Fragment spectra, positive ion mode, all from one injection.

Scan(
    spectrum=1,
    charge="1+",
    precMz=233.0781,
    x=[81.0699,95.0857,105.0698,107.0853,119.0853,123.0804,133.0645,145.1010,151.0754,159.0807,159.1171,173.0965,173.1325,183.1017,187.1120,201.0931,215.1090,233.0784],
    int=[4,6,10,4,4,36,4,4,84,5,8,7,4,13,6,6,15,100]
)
By mass alone: 123.0804 C8H11O+, 105.0698 C8H9+, 95.0857 C7H11+, 81.0699 C6H9+. Observed at 5.7 min.

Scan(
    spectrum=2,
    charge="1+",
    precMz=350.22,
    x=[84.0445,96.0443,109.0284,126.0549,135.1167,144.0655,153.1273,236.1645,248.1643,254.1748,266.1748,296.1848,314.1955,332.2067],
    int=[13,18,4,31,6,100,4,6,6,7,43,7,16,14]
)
By mass alone: 144.0655 C6H10NO3+, 135.1167 C10H15+, 126.0549 C6H8NO2+, 96.0443 C5H6NO+, 84.0445 C4H6NO+. Observed at 5.9 min.

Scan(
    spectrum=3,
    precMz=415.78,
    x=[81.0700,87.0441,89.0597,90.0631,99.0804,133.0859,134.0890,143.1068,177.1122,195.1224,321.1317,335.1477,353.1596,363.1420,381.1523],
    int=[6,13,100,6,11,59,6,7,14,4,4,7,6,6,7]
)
By mass alone: 143.1068 C8H15O2+, 133.0859 C6H13O3+, 99.0804 C6H11O+, 89.0597 C4H9O2+, 87.0441 C4H7O2+, 81.0700 C6H9+. Observed at 6.0 min.

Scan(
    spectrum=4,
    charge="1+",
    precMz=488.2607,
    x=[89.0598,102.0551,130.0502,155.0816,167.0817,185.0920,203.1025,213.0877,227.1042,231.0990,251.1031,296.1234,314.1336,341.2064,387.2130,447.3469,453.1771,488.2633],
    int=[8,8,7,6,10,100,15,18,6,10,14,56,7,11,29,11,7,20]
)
By mass alone: 167.0817 C8H11N2O2+, 155.0816 C7H11N2O2+, 130.0502 C5H8NO3+, 102.0551 C4H8NO2+, 89.0598 C4H9O2+. Observed at 6.0 min.

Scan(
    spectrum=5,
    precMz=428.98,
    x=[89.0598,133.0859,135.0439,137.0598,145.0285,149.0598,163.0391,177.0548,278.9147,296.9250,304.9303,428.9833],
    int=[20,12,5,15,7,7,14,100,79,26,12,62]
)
By mass alone: 133.0859 C6H13O3+, 89.0598 C4H9O2+. Observed at 6.1 min.

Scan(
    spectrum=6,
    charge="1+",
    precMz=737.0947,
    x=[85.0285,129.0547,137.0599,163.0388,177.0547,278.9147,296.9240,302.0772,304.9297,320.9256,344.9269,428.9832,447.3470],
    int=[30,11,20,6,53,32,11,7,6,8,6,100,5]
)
By mass alone: 129.0547 C6H9O3+, 85.0285 C4H5O2+. Observed at 6.1 min.

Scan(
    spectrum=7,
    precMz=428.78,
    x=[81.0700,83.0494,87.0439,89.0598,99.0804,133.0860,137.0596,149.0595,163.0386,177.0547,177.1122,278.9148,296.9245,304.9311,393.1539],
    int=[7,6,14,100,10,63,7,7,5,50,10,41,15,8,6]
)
By mass alone: 133.0860 C6H13O3+, 89.0598 C4H9O2+, 87.0439 C4H7O2+, 83.0494 C5H7O+, 81.0700 C6H9+. Observed at 6.1 min.

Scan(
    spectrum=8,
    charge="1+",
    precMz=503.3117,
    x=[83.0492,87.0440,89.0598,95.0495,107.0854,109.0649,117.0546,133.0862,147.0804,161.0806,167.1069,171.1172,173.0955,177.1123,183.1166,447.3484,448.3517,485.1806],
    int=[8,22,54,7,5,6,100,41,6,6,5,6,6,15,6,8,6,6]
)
By mass alone: 171.1172 C13H15+, 133.0862 C6H13O3+, 117.0546 C5H9O3+, 109.0649 C7H9O+, 107.0854 C8H11+, 95.0495 C6H7O+, 89.0598 C4H9O2+, 87.0440 C4H7O2+, 83.0492 C5H7O+. Observed at 6.1 min.

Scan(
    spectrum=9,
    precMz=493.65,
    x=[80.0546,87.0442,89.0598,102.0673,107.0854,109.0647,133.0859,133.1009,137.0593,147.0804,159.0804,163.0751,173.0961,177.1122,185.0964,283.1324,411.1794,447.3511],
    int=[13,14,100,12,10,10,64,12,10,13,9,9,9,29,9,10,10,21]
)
By mass alone: 133.1009 C10H13+, 133.0859 C6H13O3+, 109.0647 C7H9O+, 107.0854 C8H11+, 89.0598 C4H9O2+, 87.0442 C4H7O2+. Observed at 6.3 min.

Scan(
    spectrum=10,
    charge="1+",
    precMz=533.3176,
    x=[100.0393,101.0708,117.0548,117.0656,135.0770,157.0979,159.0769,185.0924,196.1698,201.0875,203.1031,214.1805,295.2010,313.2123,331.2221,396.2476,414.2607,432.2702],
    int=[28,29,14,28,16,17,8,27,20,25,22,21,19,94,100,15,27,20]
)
By mass alone: 117.0656 C4H9N2O2+, 117.0548 C5H9O3+, 101.0708 C4H9N2O+, 100.0393 C4H6NO2+. Observed at 6.3 min.

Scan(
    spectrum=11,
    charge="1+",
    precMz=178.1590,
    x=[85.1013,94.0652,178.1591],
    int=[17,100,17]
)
By mass alone: 94.0652 C6H8N+, 85.1013 C6H13+. Observed at 6.3 min.

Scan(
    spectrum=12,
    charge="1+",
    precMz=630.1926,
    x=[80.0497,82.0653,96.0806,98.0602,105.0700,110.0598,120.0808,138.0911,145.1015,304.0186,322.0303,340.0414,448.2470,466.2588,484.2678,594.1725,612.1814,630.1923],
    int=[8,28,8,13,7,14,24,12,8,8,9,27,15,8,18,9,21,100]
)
By mass alone: 145.1015 C11H13+, 120.0808 C8H10N+, 105.0700 C8H9+, 98.0602 C5H8NO+, 96.0806 C6H10N+, 82.0653 C5H8N+, 80.0497 C5H6N+. Observed at 6.3 min.

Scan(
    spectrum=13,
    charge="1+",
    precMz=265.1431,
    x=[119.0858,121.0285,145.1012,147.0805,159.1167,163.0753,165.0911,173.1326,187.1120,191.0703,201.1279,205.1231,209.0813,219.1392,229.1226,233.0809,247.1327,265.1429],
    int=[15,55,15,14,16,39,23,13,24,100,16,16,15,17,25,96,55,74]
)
By mass alone: 173.1326 C13H17+, 159.1167 C12H15+, 145.1012 C11H13+, 119.0858 C9H11+. Observed at 6.3 min.

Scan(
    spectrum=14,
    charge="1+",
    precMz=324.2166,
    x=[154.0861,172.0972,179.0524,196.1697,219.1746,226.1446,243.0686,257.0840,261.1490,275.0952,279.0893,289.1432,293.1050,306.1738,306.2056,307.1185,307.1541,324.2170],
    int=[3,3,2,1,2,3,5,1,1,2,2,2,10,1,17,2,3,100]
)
By mass alone: 172.0972 C8H14NO3+. Observed at 6.3 min.

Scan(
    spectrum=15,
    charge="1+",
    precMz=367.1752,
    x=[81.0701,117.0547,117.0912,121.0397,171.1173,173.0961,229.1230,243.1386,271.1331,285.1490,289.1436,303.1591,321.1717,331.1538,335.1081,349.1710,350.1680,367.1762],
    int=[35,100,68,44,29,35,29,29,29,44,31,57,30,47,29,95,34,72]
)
By mass alone: 171.1173 C13H15+, 117.0912 C6H13O2+, 117.0547 C5H9O3+, 81.0701 C6H9+. Observed at 6.4 min.

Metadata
Source given for the study: environmental samples
Acquired on: Q Exactive
Preparation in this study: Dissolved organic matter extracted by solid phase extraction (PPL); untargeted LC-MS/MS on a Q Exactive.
This injection: setting: coral reef incubation experiment; material: coral reef dissolved organic matter (PPL extract); extract: solid phase extraction PPL
Project: Coral reef DOM - REACTOME Hawaii 2017
Accession: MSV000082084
